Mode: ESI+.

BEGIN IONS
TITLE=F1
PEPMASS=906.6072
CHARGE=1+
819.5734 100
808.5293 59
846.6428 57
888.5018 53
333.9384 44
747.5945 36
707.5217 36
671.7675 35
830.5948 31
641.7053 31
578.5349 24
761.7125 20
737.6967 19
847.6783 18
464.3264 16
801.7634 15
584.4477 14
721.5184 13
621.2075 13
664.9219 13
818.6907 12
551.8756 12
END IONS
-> Tentative composition C47H89NO13P+. tR 18.2 min.

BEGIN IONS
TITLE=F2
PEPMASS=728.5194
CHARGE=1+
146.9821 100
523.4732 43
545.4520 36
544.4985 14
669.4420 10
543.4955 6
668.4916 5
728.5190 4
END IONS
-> C38H76NNaO8P+; most likely C38H76NO8P as [M+Na]+. No structure assigned. Class: Glycerophospholipids. tR 18.4 min.
Peak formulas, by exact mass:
728.5190: precursor
523.4732: C33H63O4+
146.9821: C2H5NaO4P+

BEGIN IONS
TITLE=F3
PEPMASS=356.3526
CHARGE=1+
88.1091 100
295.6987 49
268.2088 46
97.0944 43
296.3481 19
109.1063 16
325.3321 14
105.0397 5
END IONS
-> Composition C22H46NO2+; not identified further. Some main peaks are unassigned, so the spectrum may be mixed. tR 18.3 min.

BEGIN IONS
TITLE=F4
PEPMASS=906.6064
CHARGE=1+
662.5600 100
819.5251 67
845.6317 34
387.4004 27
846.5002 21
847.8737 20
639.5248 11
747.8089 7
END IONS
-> Tentative composition C47H89NO13P+. This ion alone may not settle the call. tR 18.7 min.
Peak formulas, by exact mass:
819.5251: C42H78NO12P+•
387.4004: C28H51+

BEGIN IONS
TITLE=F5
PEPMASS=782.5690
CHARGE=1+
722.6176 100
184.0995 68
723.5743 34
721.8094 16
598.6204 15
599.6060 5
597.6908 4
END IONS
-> Tentative composition C44H81NO8P+. Some main peaks are unassigned, so the spectrum may be mixed. tR 18.8 min.

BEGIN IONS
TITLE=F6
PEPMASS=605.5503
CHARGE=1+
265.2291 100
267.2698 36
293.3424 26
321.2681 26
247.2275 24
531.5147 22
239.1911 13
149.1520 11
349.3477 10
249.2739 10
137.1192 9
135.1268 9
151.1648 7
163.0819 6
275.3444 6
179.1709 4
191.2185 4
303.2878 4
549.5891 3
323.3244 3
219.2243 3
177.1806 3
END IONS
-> Tentative composition C39H73O4+. A better scan would help confirm this. Some main peaks are unassigned, so the spectrum may be mixed. tR 18.8 min.

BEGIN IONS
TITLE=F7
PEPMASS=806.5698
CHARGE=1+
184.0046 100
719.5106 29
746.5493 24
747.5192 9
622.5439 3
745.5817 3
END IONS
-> Tentative composition C46H81NO8P+. A better scan would help confirm this. tR 18.2 min.

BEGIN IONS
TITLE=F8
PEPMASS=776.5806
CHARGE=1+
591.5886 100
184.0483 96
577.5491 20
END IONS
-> Tentative composition C42H83NO9P+. A better scan would help confirm this. tR 18.3 min.

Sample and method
Source: Homo sapiens
Mass spectrometer: LTQ Orbitrap Velos
Time: 48 h
Treatment: viral protein orf10 plasmid
Strain: HEK293T
Material: cells
Dataset: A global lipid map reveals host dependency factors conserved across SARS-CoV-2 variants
